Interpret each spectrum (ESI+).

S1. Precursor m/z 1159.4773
195.0627:59[C8H12NaO4+] 213.0733:9[C8H14NaO5+] 281.0991:100[C12H18NaO6+] 299.1093:9[C12H20NaO7+] 367.1364:52[C16H24NaO8+] 385.1471:7[C16H26NaO9+] 453.1730:27 471.1825:6 539.2098:14 557.2216:4 625.2464:7 711.2820:6 797.3246:4 1159.4769:32[C52H80NaO27+ (precursor)]
Annotation: C52H80NaO27+; most likely C52H80O27 as [M+Na]+. No structure assigned. Confidence 0.83. RT = 662 s.
Structure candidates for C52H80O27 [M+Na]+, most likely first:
CC(O)CC(=O)OC(C)CC(=O)OC(C)CC(=O)OC(C)CC(=O)OC(C)CC(=O)OC(C)CC(=O)OC(C)CC(=O)OC(C)CC(=O)OC(C)CC(=O)OC(C)CC(=O)OC(C)CC(=O)OC(C)CC(=O)OC(C)CC(=O)O (in silico) (0.18)
none of these (0.82)

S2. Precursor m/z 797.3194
195.0628:41[C8H12NaO4+] 281.0992:72[C12H18NaO6+] 367.1365:39[C16H24NaO8+] 453.1733:31 539.2101:19 625.2465:12 711.2823:11 797.3205:100[C36H54NaO18+ (precursor)]
Annotation: C36H54NaO18+; most likely C36H54O18 as [M+Na]+. No structure assigned. Confidence 0.90. RT = 664 s.
Structure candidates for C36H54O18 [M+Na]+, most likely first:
CC1CC(=O)OC(C)CC(=O)OC(C)CC(=O)OC(C)CC(=O)OC(C)CC(=O)OC(C)CC(=O)OC(C)CC(=O)OC(C)CC(=O)OC(C)CC(=O)O1 (in silico) (0.18)
none of these (0.82)

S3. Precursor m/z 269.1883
81.0701:3[C6H9+] 95.0855:3[C7H11+] 109.1012:6[C8H13+] 119.0856:2[C9H11+] 131.0855:2[C10H11+] 135.1168:2[C10H15+] 145.0648:12[C10H9O+] 159.0805:18[C11H11O+] 161.0961:32[C11H13O+] 187.1118:3[C13H15O+ (C6H10 lost)] 195.1169:3[C15H15+ (C4H10O lost)] 251.2004:4 252.0966:11 269.1897:100[C19H25O+ (precursor)]
Annotation: Best ion formula, uncertain: C19H25O+. Confidence 0.79. RT = 677 s

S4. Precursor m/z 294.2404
81.0701:35[C6H9+] 89.0598:19 93.0700:36[C7H9+] 95.0855:32[C7H11+] 99.0804:57[C6H11O+] 107.0855:26[C8H11+] 121.1012:28[C9H13+] 135.1168:36[C10H15+] 151.1118:33[C10H15O+] 161.1326:36[C12H17+] 179.1431:100[C12H19O+] 196.1697:37[C12H22NO+ (C6H10O lost)] 259.2053:19[C18H27O+ (H2O + NH3 lost)] 277.2152:57[C18H29O2+ (NH3 lost)]
Annotation: Tentatively the lipid FA 18:3;O amide (C18H31NO2, [M+H]+). Confidence 0.62. RT = 670 s

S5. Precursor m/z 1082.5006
83.0492:21[C5H7O+] 87.0441:10[C4H7O2+] 101.0597:3 155.0702:100[C8H11O3+] 169.0859:11[C9H13O3+] 173.0809:9[C8H13O4+] 191.0917:2 241.1070:15[C12H17O5+] 255.1224:6[C13H19O5+] 259.1173:11[C12H19O6+] 327.1434:3 345.1544:9[C16H25O8+] 359.1702:3 431.1915:3
Annotation: Best ion formula, uncertain: C49H80NO25+. Confidence 0.53. RT = 663 s

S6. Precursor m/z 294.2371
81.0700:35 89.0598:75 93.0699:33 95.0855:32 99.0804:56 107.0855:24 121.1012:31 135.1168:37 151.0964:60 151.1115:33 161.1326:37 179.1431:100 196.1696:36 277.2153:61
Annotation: Low-mass fragments fit 93.0699 C7H9+, 89.0598 C4H9O2+, 81.0700 C6H9+. RT = 669 s

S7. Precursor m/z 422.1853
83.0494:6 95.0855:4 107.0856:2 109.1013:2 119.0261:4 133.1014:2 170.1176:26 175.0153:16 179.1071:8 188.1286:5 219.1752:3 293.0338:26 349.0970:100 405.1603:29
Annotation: Losses from the precursor: NH3 to 405.1603. Low-mass fragments fit 83.0494 C5H7O+. RT = 676 s

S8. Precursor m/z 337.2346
81.0700:7[C6H9+] 95.0855:6[C7H11+] 109.1013:7[C8H13+] 121.1011:6[C9H13+] 123.1169:4[C9H15+] 135.1166:4[C10H15+] 147.1173:4[C11H15+] 173.1324:4[C13H17+] 191.1797:7[C14H23+] 256.2147:6 301.2156:8 302.2188:20 319.2260:8[C18H32NaO3+ (H2O lost)] 337.2346:100[C18H34NaO4+ (precursor)]
Annotation: Best ion formula, uncertain: C18H34NaO4+. A better scan would help confirm this. Confidence 0.77. RT = 669 s

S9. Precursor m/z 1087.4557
195.0629:66[C8H12NaO4+] 209.0786:15[C9H14NaO4+] 213.0732:10[C8H14NaO5+] 281.0992:100[C12H18NaO6+] 295.1146:25[C13H20NaO6+] 299.1092:9[C12H20NaO7+] 367.1366:46[C16H24NaO8+] 381.1512:17[C17H26NaO8+] 453.1739:22 467.1876:11 539.2075:12 553.2282:5 625.2535:7[C23H45O19+] 1087.4578:56[C49H76NaO25+ (precursor)]
Annotation: Best ion formula, uncertain: C49H76NaO25+. Confidence 0.51. RT = 663 s

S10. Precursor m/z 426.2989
75.0443:81[C3H7O2+] 81.0702:3 83.0855:12[C6H11+] 85.1013:38[C6H13+] 97.1011:14[C7H13+] 98.9842:43[H4O4P+] 111.1171:7[C8H15+] 124.0159:8[C2H7NO3P+] 142.0264:21[C2H9NO4P+] 173.0211:25[C3H10O6P+] 254.2486:6[C16H32NO+] 285.2789:11[C18H37O2+] 383.2560:100[C18H40O6P+ (C2H5N lost)] 426.2956:15[C20H45NO6P+ (precursor)]
Annotation: Tentatively the lipid LPE O-15:0 (C20H44NO6P, [M+H]+). Confidence 0.65. RT = 676 s

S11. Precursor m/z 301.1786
81.0700:15[C6H9+] 95.0856:17[C7H11+] 109.1012:14[C8H13+] 189.0910:23[C12H13O2+] 195.1167:30[C15H15+] 197.1323:26[C15H17+] 199.1116:36[C14H15O+] 213.1274:30[C15H17O+ (C4H8O2 lost)] 237.1637:18[C18H21+ (CH2O2 + H2O lost)] 241.1594:14[C17H21O+ (C2H4O2 lost)] 255.1743:25[C18H23O+ (CH2O2 lost)] 283.1691:42[C19H23O2+ (H2O lost)] 283.2049:21 301.1789:100[C19H25O3+ (precursor)]
Annotation: Best ion formula, uncertain: C19H25O3+. Confidence 0.83. RT = 678 s

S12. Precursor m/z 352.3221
81.0700:72[C6H9+] 83.0857:26[C6H11+] 85.1013:24[C6H13+] 89.0598:26 93.0699:20[C7H9+] 95.0855:82[C7H11+] 97.1012:18[C7H13+] 107.0857:19[C8H11+] 109.1012:56[C8H13+] 121.1013:25[C9H13+] 123.1168:31[C9H15+] 195.1224:22 317.2827:27[C22H37O+ (H2O + NH3 lost)] 335.2950:100[C22H39O2+ (NH3 lost)]
Annotation: C22H42NO2+; most likely C22H38O2 as [M+NH4]+. No structure assigned. Confidence 0.75. RT = 670 s

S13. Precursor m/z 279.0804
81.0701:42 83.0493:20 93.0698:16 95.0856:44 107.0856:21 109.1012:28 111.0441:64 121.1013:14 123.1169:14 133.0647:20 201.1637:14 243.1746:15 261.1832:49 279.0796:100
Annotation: Best ion formula, uncertain: C16H16NaOS+. This ion alone may not settle the call. RT = 670 s

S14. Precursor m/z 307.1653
81.0700:6[C6H9+] 93.0700:3[C7H9+] 95.0855:12[C7H11+] 107.0856:4[C8H11+] 109.1012:7[C8H13+] 121.1012:4[C9H13+] 123.1169:3[C9H15+] 135.1166:3[C10H15+] 145.1013:7[C11H13+] 229.1951:3 271.2046:5 289.1236:4 289.2158:12 307.1654:100[C16H23N2O4+ (precursor)]
Annotation: Best ion formula, uncertain: C16H23N2O4+. This spectrum alone may not be enough to confirm it. Confidence 0.57. RT = 669 s

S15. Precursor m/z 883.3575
195.0628:58[C8H12NaO4+] 281.0992:100[C12H18NaO6+] 367.1366:57[C16H24NaO8+] 453.1734:38 539.2104:24 625.2465:14 711.2868:10 797.3209:11 883.3580:90[C40H60NaO20+ (precursor)]
Annotation: C40H60NaO20+; most likely C40H60O20 as [M+Na]+. No structure assigned. Likely class: Carboxylic acids and derivatives. Confidence 0.87. RT = 674 s.
Structure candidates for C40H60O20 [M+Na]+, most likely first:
CC1CC(=O)OC(C)CC(=O)OC(C)CC(=O)OC(C)CC(=O)OC(C)CC(=O)OC(C)CC(=O)OC(C)CC(=O)OC(C)CC(=O)OC(C)CC(=O)OC(C)CC(=O)O1 (in silico) (0.17)
none of these (0.83)
